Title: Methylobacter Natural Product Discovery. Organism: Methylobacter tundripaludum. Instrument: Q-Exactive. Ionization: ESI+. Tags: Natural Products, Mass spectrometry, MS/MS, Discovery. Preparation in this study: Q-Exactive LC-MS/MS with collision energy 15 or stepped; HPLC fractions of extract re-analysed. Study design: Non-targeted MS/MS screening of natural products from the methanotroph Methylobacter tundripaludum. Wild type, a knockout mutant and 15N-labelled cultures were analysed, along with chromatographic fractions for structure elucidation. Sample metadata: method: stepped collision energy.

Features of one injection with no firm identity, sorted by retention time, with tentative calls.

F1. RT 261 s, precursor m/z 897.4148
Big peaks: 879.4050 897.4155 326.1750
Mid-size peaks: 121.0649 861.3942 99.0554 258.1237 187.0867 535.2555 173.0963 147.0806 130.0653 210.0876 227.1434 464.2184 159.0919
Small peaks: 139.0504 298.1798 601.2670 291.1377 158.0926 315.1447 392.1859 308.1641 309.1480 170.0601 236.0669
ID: Neutral losses: H2O to 879.4050, 2 H2O to 861.3942. Fragments with one fitting formula: 159.0919 C10H11N2+, 130.0653 C9H8N+, 121.0649 C8H9O+, 99.0554 C4H7N2O+. No confident formula. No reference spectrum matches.

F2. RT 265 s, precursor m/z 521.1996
Big peaks: 521.2000 [C24H34NaO11+ (precursor)] 489.1736 [C23H30NaO10+] 321.0580 [C13H14NaO8+]
Mid-size peaks: 353.0848 [C14H18NaO9+]
ID: Best ion formula, uncertain: C24H34NaO11+. (p = 0.76)

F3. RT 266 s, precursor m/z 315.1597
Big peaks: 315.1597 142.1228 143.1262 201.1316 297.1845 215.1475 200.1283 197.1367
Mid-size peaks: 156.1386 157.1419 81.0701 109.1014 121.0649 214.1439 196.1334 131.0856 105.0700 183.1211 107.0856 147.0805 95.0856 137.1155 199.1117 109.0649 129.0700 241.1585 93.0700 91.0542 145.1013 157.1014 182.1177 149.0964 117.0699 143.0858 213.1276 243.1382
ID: Neutral losses: C2H2O3 to 241.1585. Fragments with one fitting formula: 157.1014 C12H13+, 156.1386 C9H18NO+, 149.0964 C10H13O+, 145.1013 C11H13+, 143.0858 C11H11+, 142.1228 C8H16NO+, 131.0856 C10H11+, 129.0700 C10H9+, 121.0649 C8H9O+, 117.0699 C9H9+, 109.1014 C8H13+, 109.0649 C7H9O+, 107.0856 C8H11+, 105.0700 C8H9+, 95.0856 C7H11+, 93.0700 C7H9+, 91.0542 C7H7+, 81.0701 C6H9+. No confident formula. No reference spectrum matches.

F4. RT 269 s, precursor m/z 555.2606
Big peaks: 555.2608 [C32H35N4O5+ (precursor)] 537.2500 [C32H33N4O4+] 254.0925 [C14H12N3O2+]
Mid-size peaks: 151.1120 [C10H15O+] 296.1643 [C19H22NO2+] 130.0653 [C9H8N+] 242.0925 [C13H12N3O2+] 158.0603 [C10H8NO+] 146.0602 [C9H8NO+] 226.0979 [C13H12N3O+] 212.0710 [C13H10NO2+] 387.1458 [C22H19N4O3+] 298.1797 [C19H24NO2+] 118.0651 [C8H8N+] 240.0770 [C13H10N3O2+] 519.2393 [C32H31N4O3+] 368.1273 [C24H18NO3+]
Small peaks: 125.0346 [C5H5N2O2+] 369.1350 [C22H17N4O2+] 185.0711 [C11H9N2O+] 95.0492 [C6H7O+] 270.0875 [C14H12N3O3+] 184.0757 [C12H10NO+] 196.1335 [C11H18NO2+] 325.1915 [C20H25N2O2+] 132.0445 [C8H6NO+] 157.0763 [C10H9N2+] 278.1537 [C19H20NO+] 509.2548 [C31H33N4O3+] 105.0701 186.0916 109.0649 107.0491 447.3471 170.0601 133.1012
ID: Ion C32H35N4O5+, likely [M+H]+ of C32H34N4O5; structure open. (p = 0.89)

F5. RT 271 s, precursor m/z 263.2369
Big peaks: 263.2369 [C18H31O+ (precursor)] 245.2265 [C18H29+] 95.0856 [C7H11+] 81.0701 [C6H9+]
Mid-size peaks: 109.1013 [C8H13+] 123.1169 [C9H15+] 133.1013 [C10H13+] 107.0856 [C8H11+] 121.1013 [C9H13+] 93.0700 [C7H9+] 161.1326 [C12H17+] 147.1169 [C11H15+] 135.1169 [C10H15+] 149.1327 [C11H17+] 119.0857 [C9H11+] 163.1483 [C12H19+]
Small peaks: 137.1326 [C10H17+] 175.1483 [C13H19+] 105.0700 [C8H9+] 83.0857 [C6H11+] 189.1639 [C14H21+] 79.0545 [C6H7+] 199.0643 165.1639 [C12H21+] 91.0543 [C7H7+] 217.0751 151.1483 [C11H19+] 97.0649 [C6H9O+] 99.0805 [C6H11O+] 219.2111 [C16H27+] 97.1013 [C7H13+] 177.1641 [C13H21+] 85.0649 [C5H9O+] 151.1119 [C10H15O+] 123.0805 [C8H11O+] 137.0962 [C9H13O+]
ID: Composition C18H31O+; not identified further. Class: Fatty Acyls. (p = 1.00)

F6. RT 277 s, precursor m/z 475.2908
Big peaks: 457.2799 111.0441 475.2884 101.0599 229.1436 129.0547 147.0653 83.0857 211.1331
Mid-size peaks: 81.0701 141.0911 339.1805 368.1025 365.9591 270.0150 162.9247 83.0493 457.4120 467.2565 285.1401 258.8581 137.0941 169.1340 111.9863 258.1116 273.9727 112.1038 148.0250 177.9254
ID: Neutral losses: H2O to 457.2799. Formula candidates: C24H43O9+ (72% of fragment height); C25H39N4O5+ (76% of fragment height). Top candidate: [M+H]+ of C24H42O9. If C24H43O9+: peaks explained: 457.2799 C24H41O8+, 229.1436 C12H21O4+, 211.1331 C12H19O3+, 147.0653 C6H11O4+, 141.0911 C8H13O2+, 129.0547 C6H9O3+, 111.0441 C6H7O2+, 101.0599 C5H9O2+, 83.0857 C6H11+, 83.0493 C5H7O+, 81.0701 C6H9+. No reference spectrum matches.

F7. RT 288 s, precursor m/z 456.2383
Big peaks: 456.2384 [C26H34NO6+ (precursor)] 222.1855 [C14H24NO+]
Mid-size peaks: 150.1279 [C10H16N+] 81.0701 [C6H9+] 152.1071 [C9H14NO+] 107.0856 [C8H11+] 125.0962 [C8H13O+] 194.1904 [C13H24N+] 235.0603 [C12H11O5+]
Small peaks: 110.0601 [C6H8NO+] 161.0599 [C10H9O2+] 154.1591 [C10H20N+] 189.0547 [C11H9O3+] 124.1122 [C8H14N+] 138.1278 [C9H16N+] 310.2008 [C17H28NO4+] 152.1435 [C10H18N+] 204.1749 [C14H22N+] 147.0441 [C9H7O2+] 94.0652 [C6H8N+] 79.0545 [C6H7+] 95.0856 [C7H11+] 91.0543 [C7H7+] 240.1958 [C14H26NO2+] 100.1121 [C6H14N+] 166.1591 [C11H20N+] 217.0498 [C12H9O4+] 180.1383 [C11H18NO+] 447.3473 266.1384 [C14H20NO4+] 210.1490 [C12H20NO2+] 194.1541 [C12H20NO+] 105.0699 [C8H9+] 133.0648 [C9H9O+] 143.0493 [C10H7O+] 119.0492 [C8H7O+]
ID: Best ion formula, uncertain: C26H34NO6+. Another ion of the same compound would help confirm this. (p = 0.72)

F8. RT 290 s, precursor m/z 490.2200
Big peaks: 490.2202 [C27H33NNaO6+ (precursor)] 266.0422 [C13H9NNaO4+]
Mid-size peaks: 323.1126 [C17H18NNaO4+•]
ID: Composition C27H33NNaO6+; not identified further. Another ion of the same compound would help confirm this. (p = 0.97)

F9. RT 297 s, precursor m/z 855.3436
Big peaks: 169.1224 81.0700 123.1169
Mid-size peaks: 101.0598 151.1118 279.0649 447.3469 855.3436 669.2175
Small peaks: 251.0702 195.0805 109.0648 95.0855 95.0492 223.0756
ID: Fragments with one fitting formula: 151.1118 C10H15O+, 123.1169 C9H15+, 101.0598 C5H9O2+, 81.0700 C6H9+. No confident formula. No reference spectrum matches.

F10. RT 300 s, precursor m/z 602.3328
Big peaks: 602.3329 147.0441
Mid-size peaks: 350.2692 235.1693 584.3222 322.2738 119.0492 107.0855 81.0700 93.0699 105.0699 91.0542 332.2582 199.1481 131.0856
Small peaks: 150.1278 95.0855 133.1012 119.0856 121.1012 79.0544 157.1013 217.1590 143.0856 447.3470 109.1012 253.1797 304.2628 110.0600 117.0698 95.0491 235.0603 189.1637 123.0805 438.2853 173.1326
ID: Neutral losses: H2O to 584.3222. Formula candidates: C33H48NO9+ (100% of fragment height). If C33H48NO9+: fragment formulas: 584.3222 C33H46NO8+, 438.2853 C24H40NO6+, 350.2692 C21H36NO3+, 332.2582 C21H34NO2+, 322.2738 C20H36NO2+, 304.2628 C20H34NO+, 253.1797 C15H25O3+, 235.1693 C15H23O2+, 235.0603 C12H11O5+, 217.1590 C15H21O+, 199.1481 C15H19+, 189.1637 C14H21+, 173.1326 C13H17+, 157.1013 C12H13+, 150.1278 C10H16N+, 147.0441 C9H7O2+, 143.0856 C11H11+, 133.1012 C10H13+, 131.0856 C10H11+, 123.0805 C8H11O+, 121.1012 C9H13+, 119.0856 C9H11+, 119.0492 C8H7O+, 117.0698 C9H9+, 110.0600 C6H8NO+, 109.1012 C8H13+, 107.0855 C8H11+, 105.0699 C8H9+, 95.0855 C7H11+, 95.0491 C6H7O+, 93.0699 C7H9+, 91.0542 C7H7+, 81.0700 C6H9+, 79.0544 C6H7+. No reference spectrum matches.

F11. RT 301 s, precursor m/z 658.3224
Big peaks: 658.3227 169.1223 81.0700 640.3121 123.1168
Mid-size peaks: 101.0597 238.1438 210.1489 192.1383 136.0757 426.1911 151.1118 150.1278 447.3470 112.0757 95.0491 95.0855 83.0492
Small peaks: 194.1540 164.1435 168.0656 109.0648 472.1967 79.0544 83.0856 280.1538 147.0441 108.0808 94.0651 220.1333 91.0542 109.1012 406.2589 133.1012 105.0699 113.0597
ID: Neutral losses: H2O to 640.3121. Formula candidates: C35H48NO11+ (97% of fragment height); C36H52NO6S2+ (100% of fragment height). If C35H48NO11+: peaks explained: 640.3121 C35H46NO10+, 472.1967 C25H30NO8+, 426.1911 C24H28NO6+, 406.2589 C23H36NO5+, 280.1538 C15H22NO4+, 238.1438 C13H20NO3+, 220.1333 C13H18NO2+, 210.1489 C12H20NO2+, 194.1540 C12H20NO+, 192.1383 C12H18NO+, 169.1223 C10H17O2+, 168.0656 C8H10NO3+, 164.1435 C11H18N+, 151.1118 C10H15O+, 150.1278 C10H16N+, 147.0441 C9H7O2+, 136.0757 C8H10NO+, 133.1012 C10H13+, 123.1168 C9H15+, 112.0757 C6H10NO+, 109.1012 C8H13+, 109.0648 C7H9O+, 108.0808 C7H10N+, 101.0597 C5H9O2+, 95.0855 C7H11+, 95.0491 C6H7O+, 94.0651 C6H8N+, 91.0542 C7H7+, 83.0856 C6H11+, 83.0492 C5H7O+, 81.0700 C6H9+, 79.0544 C6H7+. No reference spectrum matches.

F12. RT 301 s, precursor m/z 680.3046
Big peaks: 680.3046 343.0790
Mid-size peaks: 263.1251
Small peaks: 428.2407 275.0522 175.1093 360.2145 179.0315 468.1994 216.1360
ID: Formula candidates: C35H47NNaO11+ (100% of fragment height). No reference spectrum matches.

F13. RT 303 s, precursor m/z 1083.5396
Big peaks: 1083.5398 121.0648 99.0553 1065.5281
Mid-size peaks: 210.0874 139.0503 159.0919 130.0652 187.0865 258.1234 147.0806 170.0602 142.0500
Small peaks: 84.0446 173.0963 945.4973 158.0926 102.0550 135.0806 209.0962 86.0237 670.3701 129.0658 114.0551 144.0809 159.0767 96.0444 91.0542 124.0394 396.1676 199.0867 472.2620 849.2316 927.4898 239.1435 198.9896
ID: Neutral losses: H2O to 1065.5281. Fragments with one fitting formula: 159.0919 C10H11N2+, 159.0767 C6H11N2O3+, 144.0809 C10H10N+, 142.0500 C6H8NO3+, 139.0503 C6H7N2O2+, 135.0806 C9H11O+, 130.0652 C9H8N+, 129.0658 C5H9N2O2+, 124.0394 C6H6NO2+, 121.0648 C8H9O+, 114.0551 C5H8NO2+, 102.0550 C4H8NO2+, 99.0553 C4H7N2O+, 91.0542 C7H7+, 86.0237 C3H4NO2+, 84.0446 C4H6NO+. Often a marker: 159.0919 (tryptophan immonium), 130.0652 (indole methylene), 84.0446 (glutamate or glutamine fragment); isomers are possible. No confident formula. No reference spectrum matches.

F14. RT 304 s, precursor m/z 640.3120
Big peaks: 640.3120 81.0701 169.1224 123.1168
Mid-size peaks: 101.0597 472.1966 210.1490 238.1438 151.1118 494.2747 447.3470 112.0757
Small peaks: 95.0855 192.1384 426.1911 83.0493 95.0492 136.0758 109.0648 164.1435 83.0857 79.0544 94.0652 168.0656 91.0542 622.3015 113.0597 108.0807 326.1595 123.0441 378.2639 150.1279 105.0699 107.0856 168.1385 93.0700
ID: Formula candidates: C35H46NO10+ (96% of fragment height). If C35H46NO10+: main product ions: 622.3015 C35H44NO9+, 494.2747 C26H40NO8+, 472.1966 C25H30NO8+, 426.1911 C24H28NO6+, 326.1595 C16H24NO6+, 238.1438 C13H20NO3+, 210.1490 C12H20NO2+, 192.1384 C12H18NO+, 169.1224 C10H17O2+, 168.0656 C8H10NO3+, 164.1435 C11H18N+, 151.1118 C10H15O+, 136.0758 C8H10NO+, 123.1168 C9H15+, 123.0441 C7H7O2+, 113.0597 C6H9O2+, 112.0757 C6H10NO+, 109.0648 C7H9O+, 108.0807 C7H10N+, 101.0597 C5H9O2+, 95.0855 C7H11+, 95.0492 C6H7O+, 94.0652 C6H8N+, 91.0542 C7H7+, 83.0857 C6H11+, 83.0493 C5H7O+, 81.0701 C6H9+, 79.0544 C6H7+. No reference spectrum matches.

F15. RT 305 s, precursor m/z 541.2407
Big peaks: 541.2405 [C28H38NaO9+ (precursor)] 373.1258 [C18H22NaO7+]
Mid-size peaks: 275.0522 [C12H12NaO6+] 443.1675 [C22H28NaO8+]
Small peaks: 285.1091 [C15H18NaO4+] 279.1197 [C13H20NaO5+]
ID: Ion C28H38NaO9+, likely [M+Na]+ of C28H38O9; structure open. (p = 0.79)

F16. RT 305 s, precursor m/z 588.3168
Big peaks: 588.3171 [C32H46NO9+ (precursor)] 336.2530 [C20H34NO3+]
Mid-size peaks: 147.0441 [C9H7O2+] 570.3065 [C32H44NO8+] 207.1380 [C13H19O2+] 308.2577 [C19H34NO2+] 105.0699 [C8H9+] 171.1168 [C13H15+] 189.1274 [C13H17O+] 161.1325 [C12H17+] 119.0492 [C8H7O+] 91.0542 [C7H7+] 81.0700 [C6H9+]
Small peaks: 147.1168 [C11H15+] 93.0699 [C7H9+] 150.1278 [C10H16N+] 304.2264 [C19H30NO2+] 221.1538 [C14H21O2+] 119.0855 [C9H11+] 239.1642 [C14H23O3+] 133.1011 [C10H13+] 95.0855 [C7H11+] 109.0648 [C7H9O+] 143.0856 [C11H11+] 123.0804 [C8H11O+] 107.0855 [C8H11+] 145.1012 [C11H13+] 79.0544 [C6H7+] 97.0648 [C6H9O+] 447.3467 95.0492 [C6H7O+] 129.0698 [C10H9+] 276.2318 [C18H30NO+] 110.0601 [C6H8NO+] 424.2694 [C23H38NO6+] 135.1168 [C10H15+]
ID: Best ion formula, uncertain: C32H46NO9+. This scan alone may not settle the call. (p = 0.70)
